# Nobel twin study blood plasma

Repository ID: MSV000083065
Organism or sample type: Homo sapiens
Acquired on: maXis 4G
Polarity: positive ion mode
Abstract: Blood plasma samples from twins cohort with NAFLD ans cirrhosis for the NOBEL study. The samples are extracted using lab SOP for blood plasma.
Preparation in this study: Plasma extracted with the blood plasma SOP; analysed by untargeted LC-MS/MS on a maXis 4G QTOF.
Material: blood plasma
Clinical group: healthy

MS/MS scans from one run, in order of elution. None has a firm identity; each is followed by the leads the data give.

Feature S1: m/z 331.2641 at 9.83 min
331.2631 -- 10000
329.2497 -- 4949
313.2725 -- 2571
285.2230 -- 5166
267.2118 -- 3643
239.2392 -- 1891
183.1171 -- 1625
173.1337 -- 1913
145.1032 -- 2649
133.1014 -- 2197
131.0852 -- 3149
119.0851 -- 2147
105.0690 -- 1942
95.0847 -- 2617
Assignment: Neutral losses: C2H6O to 285.2230. Ion formula C22H35O2+; adduct and structure open. A better scan would help confirm this.

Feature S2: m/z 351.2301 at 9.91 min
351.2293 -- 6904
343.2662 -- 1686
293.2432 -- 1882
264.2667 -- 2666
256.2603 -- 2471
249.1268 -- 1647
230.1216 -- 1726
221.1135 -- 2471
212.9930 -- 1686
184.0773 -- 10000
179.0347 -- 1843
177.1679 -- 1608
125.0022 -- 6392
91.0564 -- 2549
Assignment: Tentative composition C20H27N6+. A better scan would help confirm this. Much of the strong signal is not assigned to this ion.

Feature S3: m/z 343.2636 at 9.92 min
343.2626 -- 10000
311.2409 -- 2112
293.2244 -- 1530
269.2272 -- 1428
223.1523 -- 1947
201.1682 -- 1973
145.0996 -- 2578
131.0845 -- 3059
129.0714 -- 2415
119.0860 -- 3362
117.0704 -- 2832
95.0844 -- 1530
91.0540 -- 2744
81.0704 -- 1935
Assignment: Fragments: 119.0860 C9H11+, 117.0704 C9H9+, 91.0540 C7H7+. Ion formula C23H35O2+; adduct and structure open.

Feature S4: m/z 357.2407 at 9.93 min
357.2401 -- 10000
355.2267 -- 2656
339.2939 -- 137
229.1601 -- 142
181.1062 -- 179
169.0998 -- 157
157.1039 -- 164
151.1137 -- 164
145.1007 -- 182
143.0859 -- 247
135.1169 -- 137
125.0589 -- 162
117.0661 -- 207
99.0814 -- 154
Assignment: Tentative composition C21H34NaO3+.

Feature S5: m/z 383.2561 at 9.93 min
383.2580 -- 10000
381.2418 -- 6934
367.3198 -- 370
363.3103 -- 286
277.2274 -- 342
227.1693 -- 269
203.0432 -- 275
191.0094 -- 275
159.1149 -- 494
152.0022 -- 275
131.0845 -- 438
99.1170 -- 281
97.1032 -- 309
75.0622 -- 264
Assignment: Tentative composition C23H36NaO3+.

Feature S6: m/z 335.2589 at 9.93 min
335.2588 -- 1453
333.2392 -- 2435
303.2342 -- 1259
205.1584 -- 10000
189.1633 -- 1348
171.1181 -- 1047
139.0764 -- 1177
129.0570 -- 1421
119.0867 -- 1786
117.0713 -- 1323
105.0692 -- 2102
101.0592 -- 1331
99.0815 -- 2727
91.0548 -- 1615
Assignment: Neutral losses: CH4O to 303.2342. Fragment formulas: 205.1584 C14H21O+, 119.0867 C9H11+, 105.0692 C8H9+, 99.0815 C6H11O+. Tentative composition C21H35O3+.

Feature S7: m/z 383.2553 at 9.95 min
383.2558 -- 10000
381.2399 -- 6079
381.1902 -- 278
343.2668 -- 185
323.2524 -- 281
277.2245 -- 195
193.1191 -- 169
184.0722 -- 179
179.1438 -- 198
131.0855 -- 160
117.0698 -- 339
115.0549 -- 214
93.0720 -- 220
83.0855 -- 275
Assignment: By mass alone: 117.0698 C9H9+. Formula candidates: C20H35N2O5+, score 0.09. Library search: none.

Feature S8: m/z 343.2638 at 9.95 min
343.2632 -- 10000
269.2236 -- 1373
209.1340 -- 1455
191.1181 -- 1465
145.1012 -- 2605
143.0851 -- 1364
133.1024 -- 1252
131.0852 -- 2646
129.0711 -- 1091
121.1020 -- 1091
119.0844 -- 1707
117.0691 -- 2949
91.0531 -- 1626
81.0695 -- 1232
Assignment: Tentative composition C23H35O2+.

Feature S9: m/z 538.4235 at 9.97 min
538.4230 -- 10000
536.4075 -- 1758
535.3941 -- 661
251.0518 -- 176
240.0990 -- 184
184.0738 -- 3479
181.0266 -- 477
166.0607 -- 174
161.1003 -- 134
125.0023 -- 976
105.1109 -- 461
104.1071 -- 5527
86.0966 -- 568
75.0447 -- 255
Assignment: Tentatively the lipid LPC O-20:0 (C28H60NO6P, [M+H]+).

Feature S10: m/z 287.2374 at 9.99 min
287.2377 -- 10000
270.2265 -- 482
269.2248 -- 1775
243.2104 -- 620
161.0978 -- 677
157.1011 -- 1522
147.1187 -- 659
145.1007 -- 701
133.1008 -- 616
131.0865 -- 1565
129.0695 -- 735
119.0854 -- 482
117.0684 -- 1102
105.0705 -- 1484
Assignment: Peaks explained: 157.1011 C12H13+, 131.0865 C10H11+, 105.0705 C8H9+. Ion formula C20H31O+; adduct and structure open.

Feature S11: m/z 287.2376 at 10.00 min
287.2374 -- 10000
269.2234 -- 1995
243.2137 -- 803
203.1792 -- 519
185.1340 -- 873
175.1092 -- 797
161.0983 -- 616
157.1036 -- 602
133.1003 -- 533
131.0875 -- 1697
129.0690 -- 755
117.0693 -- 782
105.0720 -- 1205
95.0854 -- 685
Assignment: Peaks explained: 203.1792 C15H23+, 117.0693 C9H9+, 95.0854 C7H11+. Ion formula C20H31O+; adduct and structure open.

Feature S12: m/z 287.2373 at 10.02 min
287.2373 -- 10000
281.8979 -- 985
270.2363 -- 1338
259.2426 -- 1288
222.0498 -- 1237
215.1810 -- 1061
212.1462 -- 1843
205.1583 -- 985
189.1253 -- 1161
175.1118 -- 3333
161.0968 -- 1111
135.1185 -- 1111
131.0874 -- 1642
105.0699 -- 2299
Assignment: Neutral losses: CO to 259.2426. Ion formula C20H31O+; adduct and structure open.

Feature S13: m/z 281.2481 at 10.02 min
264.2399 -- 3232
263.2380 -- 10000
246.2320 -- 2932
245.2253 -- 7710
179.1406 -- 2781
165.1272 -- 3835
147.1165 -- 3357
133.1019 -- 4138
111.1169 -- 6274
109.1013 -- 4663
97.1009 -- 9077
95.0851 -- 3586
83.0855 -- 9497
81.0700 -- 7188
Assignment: Neutral losses: H2O to 263.2380. Likely formula C18H32O2 ([M+H]+, ion C18H33O2+). Class: Fatty Acyls.

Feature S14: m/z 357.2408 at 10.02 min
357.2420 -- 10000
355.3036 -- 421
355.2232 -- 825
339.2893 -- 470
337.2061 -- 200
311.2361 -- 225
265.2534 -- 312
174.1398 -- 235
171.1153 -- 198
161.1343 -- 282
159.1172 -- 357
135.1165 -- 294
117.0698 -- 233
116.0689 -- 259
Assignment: Neutral losses: CH2O2 to 311.2361. Tentative composition C21H34NaO3+.

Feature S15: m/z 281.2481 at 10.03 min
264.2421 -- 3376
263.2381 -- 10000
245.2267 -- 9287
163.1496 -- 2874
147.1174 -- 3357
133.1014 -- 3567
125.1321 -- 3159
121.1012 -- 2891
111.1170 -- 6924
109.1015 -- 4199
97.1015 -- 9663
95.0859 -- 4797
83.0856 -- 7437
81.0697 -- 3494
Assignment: Neutral losses: H2O to 263.2381, 2 H2O to 245.2267. Assigned ions: 263.2381 C18H31O+, 97.1015 C7H13+. Likely formula C18H32O2 ([M+H]+, ion C18H33O2+). Class: Fatty Acyls.
